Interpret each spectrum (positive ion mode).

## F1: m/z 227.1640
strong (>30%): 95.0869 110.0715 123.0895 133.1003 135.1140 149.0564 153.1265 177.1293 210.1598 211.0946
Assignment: Likely formula C13H22O3 ([M+H]+, ion C13H23O3+). Some main peaks are unassigned, so the spectrum may be mixed. RT = 1.1 min

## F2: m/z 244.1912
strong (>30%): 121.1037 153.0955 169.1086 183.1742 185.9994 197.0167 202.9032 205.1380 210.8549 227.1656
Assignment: Ion formula probably C13H26NO3+. Some main peaks are unassigned, so the spectrum may be mixed. RT = 1.5 min

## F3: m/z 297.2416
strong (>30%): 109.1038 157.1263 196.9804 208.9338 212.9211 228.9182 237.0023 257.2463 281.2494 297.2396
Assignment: Ion formula probably C18H33O3+. This spectrum alone may not be enough to confirm it. Some main peaks are unassigned, so the spectrum may be mixed. RT = 1.5 min

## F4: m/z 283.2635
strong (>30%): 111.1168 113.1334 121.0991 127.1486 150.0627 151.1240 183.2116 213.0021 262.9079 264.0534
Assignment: Ion formula C18H35O2+; adduct and structure open. Some main peaks are unassigned, so the spectrum may be mixed. RT = 1.6 min

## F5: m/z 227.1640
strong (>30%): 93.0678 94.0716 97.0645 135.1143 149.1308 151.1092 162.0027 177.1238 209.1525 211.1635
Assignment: Ion formula C13H23O3+; adduct and structure open. This scan alone may not settle the call. Some main peaks are unassigned, so the spectrum may be mixed. RT = 1.6 min

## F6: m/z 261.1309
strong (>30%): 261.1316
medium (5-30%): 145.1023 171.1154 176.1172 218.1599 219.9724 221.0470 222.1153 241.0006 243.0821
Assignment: Ion formula probably C10H22NaO6+. Another ion of the same compound would help confirm this. RT = 1.9 min

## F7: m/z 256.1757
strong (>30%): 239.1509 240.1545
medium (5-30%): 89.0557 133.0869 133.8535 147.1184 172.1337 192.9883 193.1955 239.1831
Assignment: Ion formula C10H26NO6+; adduct and structure open. This scan alone may not settle the call. RT = 2.0 min

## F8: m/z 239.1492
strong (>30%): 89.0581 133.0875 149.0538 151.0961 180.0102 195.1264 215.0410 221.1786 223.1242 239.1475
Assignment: Ion formula C10H23O6+; adduct and structure open. This scan alone may not settle the call. Some main peaks are unassigned, so the spectrum may be mixed. RT = 2.0 min

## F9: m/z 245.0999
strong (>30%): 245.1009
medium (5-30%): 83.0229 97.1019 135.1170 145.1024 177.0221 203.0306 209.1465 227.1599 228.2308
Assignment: Fragments with one fitting formula: 83.0229 C3H3N2O+. RT = 2.1 min

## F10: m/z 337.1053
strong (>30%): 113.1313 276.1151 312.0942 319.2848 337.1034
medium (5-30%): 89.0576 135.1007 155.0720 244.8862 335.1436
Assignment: Fragments with one fitting formula: 135.1007 C6H15O3+, 113.1313 C8H17+. RT = 2.1 min

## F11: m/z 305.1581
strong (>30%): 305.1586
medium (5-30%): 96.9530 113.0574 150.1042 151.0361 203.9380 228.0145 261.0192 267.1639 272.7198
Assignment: Ion formula probably C12H26NaO7+. Another ion of the same compound would help confirm this. RT = 2.2 min

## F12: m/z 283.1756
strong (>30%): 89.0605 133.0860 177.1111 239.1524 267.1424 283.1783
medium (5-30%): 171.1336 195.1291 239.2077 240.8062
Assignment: Fragments with one fitting formula: 89.0605 C4H9O2+. RT = 2.2 min

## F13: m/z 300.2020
strong (>30%): 283.1753 [C12H27O7+ (loss of NH3)]
medium (5-30%): 89.0594 [C4H9O2+] 133.0854 [C6H13O3+] 177.1102 220.1257 240.2326 265.1577 284.1770 285.1810 300.2034 [C12H30NO7+ (precursor)]
Assignment: Ion formula probably C12H30NO7+. Another ion of the same compound would help confirm this. RT = 2.2 min

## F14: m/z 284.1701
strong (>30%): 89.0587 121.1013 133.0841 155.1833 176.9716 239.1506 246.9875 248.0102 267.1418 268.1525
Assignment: Neutral losses: NH3 to 267.1418. Fragments with one fitting formula: 121.1013 C9H13+, 89.0587 C4H9O2+. RT = 2.3 min

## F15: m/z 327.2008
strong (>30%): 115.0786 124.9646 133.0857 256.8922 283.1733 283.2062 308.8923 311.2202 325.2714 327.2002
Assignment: Tentatively heptaethylene glycol, OCCOCCOCCOCCOCCOCCOCCO (C14H30O8, [M+H]+). Some main peaks are unassigned, so the spectrum may be mixed. RT = 2.3 min

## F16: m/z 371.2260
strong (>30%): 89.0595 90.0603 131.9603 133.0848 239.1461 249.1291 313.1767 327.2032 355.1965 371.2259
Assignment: Ion formula probably C16H35O9+. Some main peaks are unassigned, so the spectrum may be mixed. RT = 2.5 min

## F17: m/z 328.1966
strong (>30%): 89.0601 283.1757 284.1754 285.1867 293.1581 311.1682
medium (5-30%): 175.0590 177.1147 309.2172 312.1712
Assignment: Neutral losses: NH3 to 311.1682, H2O + NH3 to 293.1581, CH3NO to 283.1757. Fragments with one fitting formula: 89.0601 C4H9O2+. RT = 2.5 min

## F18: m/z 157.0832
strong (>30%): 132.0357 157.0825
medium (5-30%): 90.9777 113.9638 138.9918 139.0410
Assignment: Ion formula probably C6H14NaO3+. Another ion of the same compound would help confirm this. RT = 2.6 min

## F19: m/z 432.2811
strong (>30%): 415.2556 [C18H39O10+ (loss of NH3)] 432.2798 [C18H42NO10+ (precursor)]
medium (5-30%): 89.0624 107.0725 133.0845 [C6H13O3+] 177.1122 [C8H17O4+] 179.0112 347.6986 415.3336 416.2564
Assignment: Likely Nonaethylene glycol, OCCOCCOCCOCCOCCOCCOCCOCCOCCO (C18H38O10, [M+NH4]+). Likely class: Organooxygen compounds. This scan alone may not settle the call. RT = 2.6 min.
Chance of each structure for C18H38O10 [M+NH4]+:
  Nonaethylene glycol, OCCOCCOCCOCCOCCOCCOCCOCCOCCO: 0.81
  none of these: 0.19

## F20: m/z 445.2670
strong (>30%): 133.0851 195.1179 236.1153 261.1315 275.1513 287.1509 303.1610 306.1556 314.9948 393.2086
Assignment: Ion formula probably C19H41O11+. This scan alone may not settle the call. Some main peaks are unassigned, so the spectrum may be mixed. RT = 2.6 min

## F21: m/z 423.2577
strong (>30%): 89.0602 133.0825 195.1225 239.0723 261.1325 [C11H18N4NaO2+] 295.1437 327.2096 349.1837 [C15H26N4NaO4+ (loss of C4H10O)] 391.1888 393.2031
Assignment: Ion formula probably C19H36N4NaO5+. This spectrum alone may not be enough to confirm it. RT = 2.6 min

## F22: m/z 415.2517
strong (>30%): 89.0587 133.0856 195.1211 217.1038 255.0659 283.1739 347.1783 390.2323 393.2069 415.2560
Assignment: Ion formula probably C18H39O10+. This scan alone may not settle the call. Some main peaks are unassigned, so the spectrum may be mixed. RT = 2.7 min

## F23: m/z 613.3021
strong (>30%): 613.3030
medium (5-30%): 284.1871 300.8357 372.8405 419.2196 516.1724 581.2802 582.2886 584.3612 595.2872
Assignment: Ion formula probably C35H41N4O6+. RT = 2.7 min

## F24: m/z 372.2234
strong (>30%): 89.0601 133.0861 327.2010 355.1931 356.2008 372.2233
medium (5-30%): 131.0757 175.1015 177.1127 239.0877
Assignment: Neutral losses: CH3NO to 327.2010. Fragments with one fitting formula: 89.0601 C4H9O2+. RT = 2.7 min

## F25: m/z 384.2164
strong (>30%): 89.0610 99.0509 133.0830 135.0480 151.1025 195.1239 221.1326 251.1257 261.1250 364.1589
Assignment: Ion formula probably C23H30NO4+. Some main peaks are unassigned, so the spectrum may be mixed. RT = 2.7 min

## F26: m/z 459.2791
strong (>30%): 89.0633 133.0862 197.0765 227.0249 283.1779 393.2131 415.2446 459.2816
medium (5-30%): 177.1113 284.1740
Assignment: Ion formula probably C20H43O11+. This scan alone may not settle the call. Some main peaks are unassigned, so the spectrum may be mixed. RT = 2.7 min

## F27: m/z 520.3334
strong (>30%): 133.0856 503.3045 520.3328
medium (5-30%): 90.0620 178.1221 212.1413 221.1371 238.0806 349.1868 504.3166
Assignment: Likely undecaethylene glycol, OCCOCCOCCOCCOCCOCCOCCOCCOCCOCCOCCO (C22H46O12, [M+NH4]+). RT = 2.8 min

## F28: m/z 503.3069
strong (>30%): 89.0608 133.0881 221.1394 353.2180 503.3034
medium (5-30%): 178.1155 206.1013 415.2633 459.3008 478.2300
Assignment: Ion formula C22H47O12+; adduct and structure open. This scan alone may not settle the call. Some main peaks are unassigned, so the spectrum may be mixed. RT = 2.9 min

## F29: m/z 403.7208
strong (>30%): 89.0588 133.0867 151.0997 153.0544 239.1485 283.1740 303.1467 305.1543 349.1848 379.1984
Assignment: Fragments with one fitting formula: 89.0588 C4H9O2+. RT = 3.0 min

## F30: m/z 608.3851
strong (>30%): 133.0873 591.3594 [C26H55O14+ (loss of NH3)] 608.3857 [C26H58NO14+ (precursor)]
medium (5-30%): 87.0447 [C4H7O2+] 89.0597 [C4H9O2+] 134.0871 177.1133 [C8H17O4+] 221.1334 [C17H17+] 592.3593 593.3670
Assignment: Ion formula probably C26H58NO14+. Likely class: Organooxygen compounds. RT = 3.0 min

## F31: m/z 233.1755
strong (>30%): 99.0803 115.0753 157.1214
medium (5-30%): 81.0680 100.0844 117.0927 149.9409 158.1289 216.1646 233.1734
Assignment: Ion formula probably C12H25O4+. RT = 3.8 min

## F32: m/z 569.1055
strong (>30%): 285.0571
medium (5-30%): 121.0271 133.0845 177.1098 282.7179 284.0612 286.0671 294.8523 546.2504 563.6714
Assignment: Possibly a dimer of the ion at 285.0571. Candidate ion formulas, none certain: C29H22NaO11+ (score 0.08, explains 56%). RT = 4.0 min

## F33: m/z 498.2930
strong (>30%): 89.0616 124.0822 133.0851 [C6H13O3+] 146.0906 221.1406 [C11H17N4O+] 265.1701 [C18H21N2+] 298.1868 371.2419 459.2921 459.3731
Assignment: Ion formula probably C23H40N5O7+. This spectrum alone may not be enough to confirm it. RT = 4.1 min

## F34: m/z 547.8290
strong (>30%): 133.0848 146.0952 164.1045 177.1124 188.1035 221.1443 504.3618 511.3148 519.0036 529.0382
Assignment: No annotation. RT = 4.1 min

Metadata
Organism listed for the study: Homo sapiens
Acquired on: maXis
Study design: Personal beauty products brought in by volunteers were analysed by LC-MS/MS to catalogue ingredients that later appear on skin. The products were sampled before the study (T0) and when volunteers returned to their normal routine (weeks 7-9). Each run is one product from one volunteer.
Material: personal beauty product
Method: UPLC-Q-TOF maXis positive mode
Title: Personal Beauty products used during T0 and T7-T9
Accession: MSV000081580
